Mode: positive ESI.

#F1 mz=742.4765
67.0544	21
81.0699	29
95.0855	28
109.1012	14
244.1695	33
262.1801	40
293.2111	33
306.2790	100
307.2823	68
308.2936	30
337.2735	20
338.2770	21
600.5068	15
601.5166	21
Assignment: By mass alone: 109.1012 C8H13+, 95.0855 C7H11+, 81.0699 C6H9+, 67.0544 C5H7+. RT 532 s.

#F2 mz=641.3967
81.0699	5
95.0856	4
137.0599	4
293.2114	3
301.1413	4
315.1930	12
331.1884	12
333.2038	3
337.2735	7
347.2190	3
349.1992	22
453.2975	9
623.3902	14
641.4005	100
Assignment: By mass alone: 137.0599 C8H9O2+, 95.0856 C7H11+, 81.0699 C6H9+. RT 533 s.

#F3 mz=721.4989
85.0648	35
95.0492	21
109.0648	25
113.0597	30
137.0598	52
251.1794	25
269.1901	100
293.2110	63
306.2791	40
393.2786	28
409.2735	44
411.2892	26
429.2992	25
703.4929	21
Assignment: By mass alone: 113.0597 C6H9O2+, 109.0648 C7H9O+, 95.0492 C6H7O+, 85.0648 C5H9O+. RT 535 s.

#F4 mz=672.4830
67.0544	6	C5H7+
95.0855	94	C7H11+
113.0961	40	C7H13O+
328.2638	4	C22H34NO+
346.2740	6	C22H36NO2+
354.2790	28	C24H36NO+
355.2821	4
370.2745	5	C24H36NO2+
372.2895	100	C24H38NO2+
373.2927	14
393.2242	3
484.3783	6	C31H50NO3+ (C9H16O4 lost)
654.4719	5	C40H64NO6+ (H2O lost)
672.4894	12	C40H66NO7+ precursor
Assignment: Best ion formula, uncertain: C40H66NO7+. RT 539 s.

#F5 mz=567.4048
55.0546	5	C4H7+
67.0544	9	C5H7+
69.0700	11	C5H9+
81.0699	12	C6H9+
83.0855	6	C6H11+
87.0441	7	C4H7O2+
89.0596	6
93.0699	5	C7H9+
95.0855	9	C7H11+
311.2943	100	C20H39O2+
312.2979	32
531.3844	6	C36H51O3+ (2 H2O lost)
549.3914	7
567.4025	56	C36H55O5+ precursor
Assignment: Best ion formula, uncertain: C36H55O5+. RT 540 s.

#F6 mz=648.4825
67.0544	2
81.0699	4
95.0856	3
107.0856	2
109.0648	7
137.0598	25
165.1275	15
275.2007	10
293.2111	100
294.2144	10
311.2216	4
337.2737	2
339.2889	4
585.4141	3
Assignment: Ranked ion formulas (unconfirmed): C38H66NO7+ 0.72. If C38H66NO7+: fragments: 339.2889 C21H39O3+, 311.2216 C18H31O4+, 293.2111 C18H29O3+, 275.2007 C18H27O2+, 165.1275 C11H17O+, 137.0598 C8H9O2+, 109.0648 C7H9O+. RT 542 s.

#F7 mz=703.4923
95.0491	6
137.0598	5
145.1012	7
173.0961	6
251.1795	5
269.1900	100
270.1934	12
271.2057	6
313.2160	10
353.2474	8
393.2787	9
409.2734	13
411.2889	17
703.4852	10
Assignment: Ranked ion formulas (unconfirmed): C45H67O6+ 0.66. Top candidate: [M+H]+ of C45H66O6. If C45H67O6+: fragment formulas: 411.2889 C27H39O3+, 409.2734 C27H37O3+, 393.2787 C27H37O2+, 353.2474 C24H33O2+, 313.2160 C21H29O2+, 271.2057 C19H27O+, 269.1900 C19H25O+, 251.1795 C19H23+, 173.0961 C12H13O+, 145.1012 C11H13+, 137.0598 C8H9O2+, 95.0491 C6H7O+. RT 545 s.

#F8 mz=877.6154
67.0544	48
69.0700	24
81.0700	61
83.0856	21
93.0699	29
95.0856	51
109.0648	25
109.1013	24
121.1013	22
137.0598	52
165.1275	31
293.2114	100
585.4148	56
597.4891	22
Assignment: By mass alone: 165.1275 C11H17O+, 137.0598 C8H9O2+, 109.1013 C8H13+, 109.0648 C7H9O+, 95.0856 C7H11+, 93.0699 C7H9+, 83.0856 C6H11+, 81.0700 C6H9+, 69.0700 C5H9+, 67.0544 C5H7+. RT 548 s.

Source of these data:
Species: Alternaria
Mass spectrometer: Q Exactive
Study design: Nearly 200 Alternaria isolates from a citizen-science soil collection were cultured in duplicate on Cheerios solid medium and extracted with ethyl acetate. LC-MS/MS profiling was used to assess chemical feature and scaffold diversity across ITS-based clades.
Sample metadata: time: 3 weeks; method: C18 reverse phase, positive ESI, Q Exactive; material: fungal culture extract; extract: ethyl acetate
Dataset: Chemical and Genetic Fungal Diversity
Keywords: LCMS, ALTERNARIA
